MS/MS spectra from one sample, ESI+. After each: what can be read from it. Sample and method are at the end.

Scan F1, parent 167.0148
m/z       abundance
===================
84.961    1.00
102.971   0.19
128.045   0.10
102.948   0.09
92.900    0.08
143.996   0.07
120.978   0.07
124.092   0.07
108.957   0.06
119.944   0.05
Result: Reads as inorganic or metal-containing ion. RT = 0.8 min

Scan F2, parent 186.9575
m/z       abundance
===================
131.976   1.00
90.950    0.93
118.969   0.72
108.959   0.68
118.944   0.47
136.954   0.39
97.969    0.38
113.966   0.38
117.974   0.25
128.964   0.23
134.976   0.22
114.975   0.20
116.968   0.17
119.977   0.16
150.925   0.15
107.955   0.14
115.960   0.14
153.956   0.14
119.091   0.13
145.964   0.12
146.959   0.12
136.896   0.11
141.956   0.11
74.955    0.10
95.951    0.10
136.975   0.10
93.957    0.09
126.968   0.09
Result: Reads as inorganic or metal-containing ion. RT = 0.8 min

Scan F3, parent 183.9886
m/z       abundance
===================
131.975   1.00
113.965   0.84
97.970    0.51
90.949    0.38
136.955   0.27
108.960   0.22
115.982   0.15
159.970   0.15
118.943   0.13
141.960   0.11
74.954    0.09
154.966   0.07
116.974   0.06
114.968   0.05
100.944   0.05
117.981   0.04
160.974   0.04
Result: Reads as inorganic or metal-containing ion. RT = 0.9 min

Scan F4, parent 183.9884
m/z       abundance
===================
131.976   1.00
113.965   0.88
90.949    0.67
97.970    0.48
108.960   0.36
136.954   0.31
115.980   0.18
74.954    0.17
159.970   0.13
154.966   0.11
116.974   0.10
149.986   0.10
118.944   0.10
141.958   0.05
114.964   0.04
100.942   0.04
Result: Reads as inorganic or metal-containing ion. RT = 0.9 min

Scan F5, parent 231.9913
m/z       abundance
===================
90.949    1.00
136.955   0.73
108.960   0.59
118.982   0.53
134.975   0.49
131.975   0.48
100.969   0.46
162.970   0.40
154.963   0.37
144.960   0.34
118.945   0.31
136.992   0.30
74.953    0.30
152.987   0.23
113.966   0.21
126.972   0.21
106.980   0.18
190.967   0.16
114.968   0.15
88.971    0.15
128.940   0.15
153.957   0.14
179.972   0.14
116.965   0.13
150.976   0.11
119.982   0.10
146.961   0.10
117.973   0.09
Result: Reads as inorganic or metal-containing ion. RT = 0.9 min

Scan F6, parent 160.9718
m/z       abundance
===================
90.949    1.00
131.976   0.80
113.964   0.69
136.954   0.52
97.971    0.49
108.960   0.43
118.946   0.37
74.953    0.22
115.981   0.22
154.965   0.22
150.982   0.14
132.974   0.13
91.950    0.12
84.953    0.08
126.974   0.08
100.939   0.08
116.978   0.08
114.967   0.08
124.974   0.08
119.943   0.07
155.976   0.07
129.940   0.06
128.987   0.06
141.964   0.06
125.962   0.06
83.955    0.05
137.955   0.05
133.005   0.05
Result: Reads as inorganic or metal-containing ion. RT = 0.9 min

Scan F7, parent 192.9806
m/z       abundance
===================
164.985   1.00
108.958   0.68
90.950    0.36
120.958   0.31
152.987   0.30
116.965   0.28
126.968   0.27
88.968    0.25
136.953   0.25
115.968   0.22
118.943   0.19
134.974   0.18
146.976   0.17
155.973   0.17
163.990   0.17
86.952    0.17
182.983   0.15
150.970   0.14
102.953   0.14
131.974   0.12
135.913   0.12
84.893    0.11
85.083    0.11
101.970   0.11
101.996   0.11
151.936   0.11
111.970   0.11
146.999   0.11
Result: Mass differences fit CO to 164.985, C2H2O to 150.970, CH2O2 to 146.976. No confident formula. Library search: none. RT = 0.8 min

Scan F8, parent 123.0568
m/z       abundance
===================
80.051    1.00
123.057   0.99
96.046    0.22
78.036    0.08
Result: Ion formula probably C4H12O2P+. Possibly formed in the source. Much of the strong signal is not assigned to this ion. RT = 0.9 min

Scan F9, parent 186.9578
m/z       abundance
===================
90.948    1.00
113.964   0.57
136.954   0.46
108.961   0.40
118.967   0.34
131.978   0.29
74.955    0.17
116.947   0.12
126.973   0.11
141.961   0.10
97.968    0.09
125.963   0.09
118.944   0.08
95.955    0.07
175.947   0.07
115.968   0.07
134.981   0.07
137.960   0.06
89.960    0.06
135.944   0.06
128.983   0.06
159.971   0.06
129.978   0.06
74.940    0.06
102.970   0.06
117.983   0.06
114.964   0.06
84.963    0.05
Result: Reads as inorganic or metal-containing ion. RT = 0.9 min

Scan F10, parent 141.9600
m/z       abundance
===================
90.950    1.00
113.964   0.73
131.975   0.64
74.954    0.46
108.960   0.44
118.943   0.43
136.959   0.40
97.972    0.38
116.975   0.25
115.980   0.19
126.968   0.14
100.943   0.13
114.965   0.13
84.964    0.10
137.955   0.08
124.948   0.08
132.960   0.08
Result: Reads as inorganic or metal-containing ion. RT = 0.8 min

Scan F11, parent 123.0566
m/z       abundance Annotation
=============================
80.051    1.00      C5H6N+
123.057   0.96      C6H7N2O+ (precursor)
96.046    0.21      C5H6NO+
78.035    0.11      C5H4N+
Result: Tentatively Nicotinamide, NC(=O)c1cccnc1 (C6H6N2O, [M+H]+). This scan alone may not settle the call. RT = 0.8 min.
Possible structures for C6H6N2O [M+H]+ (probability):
- Nicotinamide, NC(=O)c1cccnc1 54%
- something else 46%

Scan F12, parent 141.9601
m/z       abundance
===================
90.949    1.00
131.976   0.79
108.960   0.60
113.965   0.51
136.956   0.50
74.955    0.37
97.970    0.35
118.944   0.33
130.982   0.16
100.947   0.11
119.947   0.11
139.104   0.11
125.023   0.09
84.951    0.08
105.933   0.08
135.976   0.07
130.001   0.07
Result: Reads as inorganic or metal-containing ion. RT = 0.8 min

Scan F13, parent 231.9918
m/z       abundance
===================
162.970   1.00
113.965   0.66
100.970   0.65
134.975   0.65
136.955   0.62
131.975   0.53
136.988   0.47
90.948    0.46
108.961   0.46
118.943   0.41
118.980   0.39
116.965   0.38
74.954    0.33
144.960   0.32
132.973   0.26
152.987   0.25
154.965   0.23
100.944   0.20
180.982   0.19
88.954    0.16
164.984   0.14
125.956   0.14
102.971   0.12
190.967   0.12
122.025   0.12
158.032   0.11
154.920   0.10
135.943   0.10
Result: Reads as inorganic or metal-containing ion. RT = 0.9 min

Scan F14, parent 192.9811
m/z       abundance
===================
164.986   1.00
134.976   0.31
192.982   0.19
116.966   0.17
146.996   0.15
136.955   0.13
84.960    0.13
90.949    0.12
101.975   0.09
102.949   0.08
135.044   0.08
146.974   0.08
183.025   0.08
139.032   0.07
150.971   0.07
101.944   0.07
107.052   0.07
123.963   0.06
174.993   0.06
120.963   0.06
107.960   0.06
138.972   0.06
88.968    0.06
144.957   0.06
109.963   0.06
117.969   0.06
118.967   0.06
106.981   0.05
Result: Mass differences fit CO to 164.986. Formula candidates: C6H7ClO3P+ (56% of fragment height); C7H7Cl2O2+ (37% of fragment height). The first would be C6H6ClO3P as [M+H]+. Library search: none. RT = 0.9 min

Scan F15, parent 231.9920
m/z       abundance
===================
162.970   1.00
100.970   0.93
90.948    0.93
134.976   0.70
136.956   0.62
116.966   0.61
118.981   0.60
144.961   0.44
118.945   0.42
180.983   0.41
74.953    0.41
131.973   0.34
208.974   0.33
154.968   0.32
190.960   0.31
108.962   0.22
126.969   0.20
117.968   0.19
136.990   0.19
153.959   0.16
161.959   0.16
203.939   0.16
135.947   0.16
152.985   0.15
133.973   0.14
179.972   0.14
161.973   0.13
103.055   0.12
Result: Reads as inorganic or metal-containing ion. This scan alone may not settle the call. RT = 0.9 min

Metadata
Acquired on: maXis
Run type: blank
Data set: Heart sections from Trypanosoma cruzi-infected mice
